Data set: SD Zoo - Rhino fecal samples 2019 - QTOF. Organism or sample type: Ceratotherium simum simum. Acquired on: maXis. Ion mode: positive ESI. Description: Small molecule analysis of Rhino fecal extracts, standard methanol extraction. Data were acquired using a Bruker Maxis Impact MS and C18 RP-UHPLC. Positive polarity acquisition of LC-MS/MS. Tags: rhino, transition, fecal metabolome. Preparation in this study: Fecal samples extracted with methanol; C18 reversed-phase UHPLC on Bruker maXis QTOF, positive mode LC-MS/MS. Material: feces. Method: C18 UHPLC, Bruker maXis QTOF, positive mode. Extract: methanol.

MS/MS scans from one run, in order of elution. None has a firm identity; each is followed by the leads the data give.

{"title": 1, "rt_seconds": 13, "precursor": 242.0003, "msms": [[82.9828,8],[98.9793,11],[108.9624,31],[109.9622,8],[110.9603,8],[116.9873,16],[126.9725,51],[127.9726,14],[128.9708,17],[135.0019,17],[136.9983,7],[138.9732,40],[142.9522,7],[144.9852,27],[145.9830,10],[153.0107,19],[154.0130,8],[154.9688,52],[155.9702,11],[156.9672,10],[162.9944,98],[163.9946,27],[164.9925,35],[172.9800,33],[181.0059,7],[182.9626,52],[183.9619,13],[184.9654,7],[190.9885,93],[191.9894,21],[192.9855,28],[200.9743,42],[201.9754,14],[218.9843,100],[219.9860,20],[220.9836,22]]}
Reads as inorganic or metal-containing ion.

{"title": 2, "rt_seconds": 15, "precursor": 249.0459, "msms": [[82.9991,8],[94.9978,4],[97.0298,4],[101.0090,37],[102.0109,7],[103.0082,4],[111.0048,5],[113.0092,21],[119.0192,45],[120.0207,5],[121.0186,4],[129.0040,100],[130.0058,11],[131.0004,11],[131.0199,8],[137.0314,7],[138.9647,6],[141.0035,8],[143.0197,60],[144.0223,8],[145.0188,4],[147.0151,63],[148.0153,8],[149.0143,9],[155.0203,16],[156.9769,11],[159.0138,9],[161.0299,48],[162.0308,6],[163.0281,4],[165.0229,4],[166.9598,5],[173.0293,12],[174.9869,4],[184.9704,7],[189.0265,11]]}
Likely calcium adduct ion: CaC11H14N2Cl+.

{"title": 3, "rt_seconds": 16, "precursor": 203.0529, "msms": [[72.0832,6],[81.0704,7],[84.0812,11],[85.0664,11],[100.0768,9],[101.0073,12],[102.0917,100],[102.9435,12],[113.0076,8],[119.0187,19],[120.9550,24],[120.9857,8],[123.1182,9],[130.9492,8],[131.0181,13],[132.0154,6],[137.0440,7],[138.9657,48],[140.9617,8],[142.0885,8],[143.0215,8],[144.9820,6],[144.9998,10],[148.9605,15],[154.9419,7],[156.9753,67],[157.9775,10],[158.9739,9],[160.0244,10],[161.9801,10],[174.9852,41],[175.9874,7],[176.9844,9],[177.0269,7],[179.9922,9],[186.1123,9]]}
Reads as inorganic or metal-containing ion. This scan alone may not settle the call.

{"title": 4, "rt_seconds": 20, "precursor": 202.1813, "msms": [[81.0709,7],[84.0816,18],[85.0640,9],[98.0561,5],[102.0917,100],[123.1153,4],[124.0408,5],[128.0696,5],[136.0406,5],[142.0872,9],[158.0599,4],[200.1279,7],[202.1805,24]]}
The ion is C11H24NO2+. This scan alone may not settle the call.
Peak assignments: 81.0709: C6H9+; 84.0816: C5H10N+; 102.0917: C5H12NO+; 202.1805: C11H24NO2+ precursor
Possible structures for C11H23NO2 [M+H]+ (probability): 4-Hydroxy-1-(2-hydroxyethyl)-2,2,6,6-tetramethylpiperidine, CC1(C)CC(O)CC(C)(C)N1CCO 0.32; 1-(1-hydroxyethyl)-2,2,6,6-tetramethylpiperidin-4-ol, CC(O)N1C(C)(C)CC(O)CC1(C)C 0.03; other 0.65

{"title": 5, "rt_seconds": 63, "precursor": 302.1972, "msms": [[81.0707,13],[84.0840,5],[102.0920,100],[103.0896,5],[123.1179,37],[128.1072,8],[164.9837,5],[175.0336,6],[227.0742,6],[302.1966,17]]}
[M+H]+ of C15H27NO5; best candidate, uncertain: CC1(C)CC(OC(=O)CCC(=O)O)CC(C)(C)N1CCO.
Peak assignments: 81.0707: C6H9+; 102.0920: C5H12NO+; 123.1179: C9H15+; 128.1072: C7H14NO+; 302.1966: C15H28NO5+ precursor
Possible structures for C15H27NO5 [M+H]+ (probability): CC1(C)CC(OC(=O)CCC(=O)O)CC(C)(C)N1CCO 0.64; CC1(C)CC(O)CC(C)(C)N1CCOC(=O)CCC(=O)O 0.05; CCON1C(C)(C)CC(OC(=O)CCC(=O)O)CC1(C)C 0.04; CC(O)N1C(C)(C)CC(OC(=O)CCC(=O)O)CC1(C)C 0.03; other 0.24

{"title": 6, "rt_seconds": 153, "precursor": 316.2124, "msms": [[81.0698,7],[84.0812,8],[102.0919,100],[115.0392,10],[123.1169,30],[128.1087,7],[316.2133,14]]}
C16H30NO5+; most likely C16H29NO5 as [M+H]+. No structure assigned. Class: Fatty Acyls.
Peak assignments: 81.0698: C6H9+; 84.0812: C5H10N+; 102.0919: C5H12NO+; 115.0392: C5H7O3+; 123.1169: C9H15+; 128.1087: C7H14NO+; 316.2133: C16H30NO5+ precursor
Possible structures for C16H29NO5 [M+H]+ (probability): COC(=O)CCC(=O)OCCN1C(C)(C)CC(O)CC1(C)C 0.11; CC1(C)CC(OC(=O)CCCC(=O)O)CC(C)(C)N1CCO (in silico) 0.03; COC(=O)CCC(=O)OC1CC(C)(C)N(CCO)C(C)(C)C1 (in silico) 0.03; other 0.83

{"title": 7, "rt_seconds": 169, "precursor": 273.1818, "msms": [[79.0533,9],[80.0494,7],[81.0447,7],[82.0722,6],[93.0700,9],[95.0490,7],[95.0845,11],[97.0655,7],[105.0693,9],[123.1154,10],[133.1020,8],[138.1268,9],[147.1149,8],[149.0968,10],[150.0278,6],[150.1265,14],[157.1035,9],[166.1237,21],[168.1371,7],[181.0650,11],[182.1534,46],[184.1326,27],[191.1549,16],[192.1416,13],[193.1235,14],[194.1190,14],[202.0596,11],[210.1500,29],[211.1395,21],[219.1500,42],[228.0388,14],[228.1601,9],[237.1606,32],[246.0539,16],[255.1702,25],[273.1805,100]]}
Precursor loses 2 H2O to 237.1606, CH3NO to 228.1601, 3 H2O to 219.1500. Fragments with one fitting formula: 133.1020 C10H13+, 93.0700 C7H9+, 81.0447 C4H5N2+, 80.0494 C5H6N+. No confident formula. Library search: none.

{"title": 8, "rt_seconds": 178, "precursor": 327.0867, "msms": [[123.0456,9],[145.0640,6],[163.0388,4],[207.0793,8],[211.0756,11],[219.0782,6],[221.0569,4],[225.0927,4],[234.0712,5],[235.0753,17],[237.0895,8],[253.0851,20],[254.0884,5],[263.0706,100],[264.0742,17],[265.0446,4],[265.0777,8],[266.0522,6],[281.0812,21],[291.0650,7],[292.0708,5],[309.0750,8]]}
The ion is C18H15O6+. This scan alone may not settle the call.
Peak assignments: 163.0388: C9H7O3+; 211.0756: C14H11O2+; 225.0927: C15H13O2+; 235.0753: C16H11O2+ loss of C2H4O4; 263.0706: C17H11O3+ loss of CH2O2 + H2O; 281.0812: C17H13O4+ loss of CH2O2; 291.0650: C18H11O4+ loss of 2 H2O

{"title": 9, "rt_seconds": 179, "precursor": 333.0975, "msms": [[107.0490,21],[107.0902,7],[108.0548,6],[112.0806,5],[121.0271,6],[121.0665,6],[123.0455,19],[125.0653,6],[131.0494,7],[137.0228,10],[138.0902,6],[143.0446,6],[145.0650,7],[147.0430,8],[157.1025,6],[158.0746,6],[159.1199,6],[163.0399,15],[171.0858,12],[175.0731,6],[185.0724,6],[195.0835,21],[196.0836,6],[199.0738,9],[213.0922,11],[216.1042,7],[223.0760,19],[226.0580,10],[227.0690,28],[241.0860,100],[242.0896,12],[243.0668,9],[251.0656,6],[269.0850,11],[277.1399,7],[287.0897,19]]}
The ion is C17H17O7+. This scan alone may not settle the call.
Peak assignments: 107.0490: C7H7O+; 131.0494: C9H7O+; 145.0650: C10H9O+; 157.1025: C12H13+; 163.0399: C9H7O3+; 213.0922: C14H13O2+; 223.0760: C15H11O2+; 241.0860: C15H13O3+ loss of C2H4O4; 243.0668: C14H11O4+ loss of C3H6O3

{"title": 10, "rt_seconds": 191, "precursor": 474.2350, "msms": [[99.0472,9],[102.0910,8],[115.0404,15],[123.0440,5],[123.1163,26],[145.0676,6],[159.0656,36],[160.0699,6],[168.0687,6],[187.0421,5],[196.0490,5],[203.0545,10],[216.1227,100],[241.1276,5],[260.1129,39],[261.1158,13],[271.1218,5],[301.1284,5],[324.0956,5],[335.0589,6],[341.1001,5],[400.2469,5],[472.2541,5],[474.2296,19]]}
Best ion formula, uncertain: C22H36NO10+.
Peak assignments: 102.0910: C5H12NO+; 115.0404: C5H7O3+; 123.1163: C9H15+; 159.0656: C7H11O4+; 216.1227: C10H18NO4+; 241.1276: C9H21O7+; 260.1129: C11H18NO6+; 301.1284: C14H21O7+; 324.0956: C11H18NO10+

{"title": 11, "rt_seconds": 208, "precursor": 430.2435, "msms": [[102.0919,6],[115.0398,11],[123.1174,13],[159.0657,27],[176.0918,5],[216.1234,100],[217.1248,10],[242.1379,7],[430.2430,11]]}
Likely COC(=O)CCC(=O)OCCN1C(C)(C)CC(OC(=O)CCC(=O)OC)CC1(C)C (C21H35NO8, [M+H]+). Class: Carboxylic acids and derivatives.
Peak assignments: 102.0919: C5H12NO+; 115.0398: C5H7O3+ (piece *C(=O)CCC(=O)OC); 123.1174: C9H15+; 159.0657: C7H11O4+ (piece *CCOC(=O)CCC(=O)OC); 176.0918: C7H14NO4+; 216.1234: C10H18NO4+; 430.2430: C21H36NO8+ precursor
Possible structures for C21H35NO8 [M+H]+ (probability): COC(=O)CCC(=O)OCCN1C(C)(C)CC(OC(=O)CCC(=O)OC)CC1(C)C 0.78; other 0.22

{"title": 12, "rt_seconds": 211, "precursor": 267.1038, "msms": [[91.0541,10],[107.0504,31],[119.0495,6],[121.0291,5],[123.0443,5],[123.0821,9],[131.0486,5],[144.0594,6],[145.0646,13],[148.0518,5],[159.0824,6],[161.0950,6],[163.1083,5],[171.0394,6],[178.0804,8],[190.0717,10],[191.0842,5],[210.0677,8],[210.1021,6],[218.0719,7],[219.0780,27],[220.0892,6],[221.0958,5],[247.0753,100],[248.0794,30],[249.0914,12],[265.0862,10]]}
The ion is C17H15O3+. May be an in-source fragment.

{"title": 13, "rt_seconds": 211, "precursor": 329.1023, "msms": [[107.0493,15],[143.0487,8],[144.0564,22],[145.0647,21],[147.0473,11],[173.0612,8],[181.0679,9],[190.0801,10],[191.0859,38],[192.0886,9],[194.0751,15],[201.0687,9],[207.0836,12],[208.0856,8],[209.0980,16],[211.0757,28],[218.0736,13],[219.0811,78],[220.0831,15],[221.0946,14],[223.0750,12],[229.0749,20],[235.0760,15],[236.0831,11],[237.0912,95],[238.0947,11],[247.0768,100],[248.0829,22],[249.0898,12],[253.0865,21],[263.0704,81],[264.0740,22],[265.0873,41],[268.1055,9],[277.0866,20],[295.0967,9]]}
C18H17O6+; most likely C18H16O6 as [M+H]+. No structure assigned.
Peak assignments: 107.0493: C7H7O+; 145.0647: C10H9O+; 173.0612: C11H9O2+; 191.0859: C15H11+; 209.0980: C15H13O+; 211.0757: C14H11O2+; 218.0736: C16H10O+•; 219.0811: C16H11O+; 223.0750: C15H11O2+; 235.0760: C16H11O2+ loss of C2H6O4; 236.0831: C16H12O2+•; 237.0912: C16H13O2+ loss of C2H4O4; 247.0768: C17H11O2+ loss of CH6O4; 253.0865: C16H13O3+ loss of C2H4O3; 263.0704: C17H11O3+ loss of CH6O3; 265.0873: C17H13O3+ loss of CH2O2 + H2O

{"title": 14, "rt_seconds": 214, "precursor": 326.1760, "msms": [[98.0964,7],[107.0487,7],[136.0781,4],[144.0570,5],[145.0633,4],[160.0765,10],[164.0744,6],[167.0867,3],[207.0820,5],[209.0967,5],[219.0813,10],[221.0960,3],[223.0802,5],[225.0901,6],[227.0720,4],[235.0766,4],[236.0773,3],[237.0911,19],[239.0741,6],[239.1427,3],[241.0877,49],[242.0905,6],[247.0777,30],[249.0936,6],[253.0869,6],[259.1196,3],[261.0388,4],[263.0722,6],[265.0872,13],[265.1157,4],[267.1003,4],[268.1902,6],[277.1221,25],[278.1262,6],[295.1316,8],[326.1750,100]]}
Best ion formula, uncertain: C20H24NO3+.
Peak assignments: 98.0964: C6H12N+; 107.0487: C7H7O+; 144.0570: C10H8O+•; 160.0765: C10H10NO+; 167.0867: C13H11+; 207.0820: C15H11O+; 209.0967: C15H13O+; 221.0960: C16H13O+; 227.0720: C14H11O3+ loss of C6H13N; 237.0911: C16H13O2+ loss of C4H11NO; 239.1427: C17H19O+ loss of C3H5NO2; 241.0877: C15H13O3+ loss of C5H11N; 249.0936: C17H13O2+ loss of C3H11NO; 253.0869: C16H13O3+ loss of C4H11N; 277.1221: C19H17O2+ loss of CH7NO; 326.1750: C20H24NO3+ precursor

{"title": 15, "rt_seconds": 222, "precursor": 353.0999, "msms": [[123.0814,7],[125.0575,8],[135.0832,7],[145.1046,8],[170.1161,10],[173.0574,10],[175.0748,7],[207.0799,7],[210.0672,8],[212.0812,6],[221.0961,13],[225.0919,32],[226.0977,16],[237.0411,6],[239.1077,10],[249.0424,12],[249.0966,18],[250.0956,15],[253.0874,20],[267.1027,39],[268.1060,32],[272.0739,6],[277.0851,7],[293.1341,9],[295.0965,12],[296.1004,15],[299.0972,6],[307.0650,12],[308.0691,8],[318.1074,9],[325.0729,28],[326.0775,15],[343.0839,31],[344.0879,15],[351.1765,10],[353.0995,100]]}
Best ion formula, uncertain: C18H18NaO6+. This scan alone may not settle the call.

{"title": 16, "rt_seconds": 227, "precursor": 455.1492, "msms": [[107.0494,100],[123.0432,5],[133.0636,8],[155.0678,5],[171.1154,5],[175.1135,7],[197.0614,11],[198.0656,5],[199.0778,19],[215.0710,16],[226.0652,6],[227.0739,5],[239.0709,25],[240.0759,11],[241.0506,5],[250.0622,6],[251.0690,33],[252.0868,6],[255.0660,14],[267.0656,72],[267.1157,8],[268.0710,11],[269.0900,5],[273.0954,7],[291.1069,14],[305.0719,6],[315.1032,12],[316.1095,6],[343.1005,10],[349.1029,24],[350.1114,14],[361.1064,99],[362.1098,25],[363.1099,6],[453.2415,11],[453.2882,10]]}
C28H23O6+; most likely C28H22O6 as [M+H]+. No structure assigned.
Peak assignments: 107.0494: C7H7O+; 175.1135: C12H15O+; 197.0614: C13H9O2+; 215.0710: C13H11O3+; 239.0709: C15H11O3+; 241.0506: C14H9O4+; 255.0660: C15H11O4+; 267.0656: C16H11O4+; 315.1032: C21H15O3+; 361.1064: C22H17O5+ loss of C6H6O
Possible structures for C28H22O6 [M+H]+ (probability): Ampelopsin F, Oc1ccc(C2c3c(O)cc(O)cc3C3c4c(O)cc(O)cc4C2C3c2ccc(O)cc2)cc1 0.12; Oc1ccc(CC2=C(c3cc(O)cc(O)c3)C(c3ccc(O)cc3)c3c(O)cc(O)cc32)cc1 0.07; Pallidol, Oc1ccc(C2c3c(O)cc(O)cc3C3C(c4ccc(O)cc4)c4c(O)cc(O)cc4C23)cc1 0.04; Ampelopsin D, Oc1ccc(C=C2c3cc(O)cc(O)c3C(c3cc(O)cc(O)c3)C2c2ccc(O)cc2)cc1 0.03; other 0.74
